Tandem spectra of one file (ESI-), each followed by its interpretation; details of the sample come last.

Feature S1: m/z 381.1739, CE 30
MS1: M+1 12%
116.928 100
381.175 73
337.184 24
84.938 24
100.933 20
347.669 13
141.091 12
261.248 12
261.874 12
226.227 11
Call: Reads as chromium adduct ion (CrC18H33O5-). Confidence 0.50. Retention time: 7.5 min.

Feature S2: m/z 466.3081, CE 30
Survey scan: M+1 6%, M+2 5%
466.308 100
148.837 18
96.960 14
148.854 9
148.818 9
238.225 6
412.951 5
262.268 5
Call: Ion formula C27H45O4S-; adduct and structure open. What was isolated is the M+1 isotope of that ion. Retention time: 7.5 min.

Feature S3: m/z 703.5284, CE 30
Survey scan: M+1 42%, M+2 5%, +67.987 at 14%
703.526 100 C41H71N2O7- precursor
127.051 35 C5H7N2O2-
423.287 34 C23H39N2O5-
145.062 28 C5H9N2O3-
279.233 27 C18H31O2-
280.237 8
685.515 7 C41H69N2O6- loss of H2O
297.244 6 C18H33O3-
405.276 6 C23H37N2O4-
421.268 6
356.137 5
474.533 5
228.229 5
447.902 5
334.310 5
259.741 5
449.358 5
295.228 5 C18H31O3-
128.054 5
118.953 5
Call: Tentative composition C41H71N2O7-. Class: Carboxylic acids and derivatives. Confidence 0.88. Retention time: 7.5 min.

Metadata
Source: Helicoverpa armigera
Instrument: Thermo Fusion Tribrid Orbitrap
Material: whole larvae
Treatment: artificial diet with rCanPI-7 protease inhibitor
Medium: artificial diet
Method: negative mode
Time: mid response (12-24 h)
Run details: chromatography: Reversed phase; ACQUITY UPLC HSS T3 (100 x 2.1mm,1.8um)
Project: Metabolic and Lipidomic Trade-offs in Helicoverpa armigera: Dynamics Under Plant Protease Inhibitor-Induced Stress
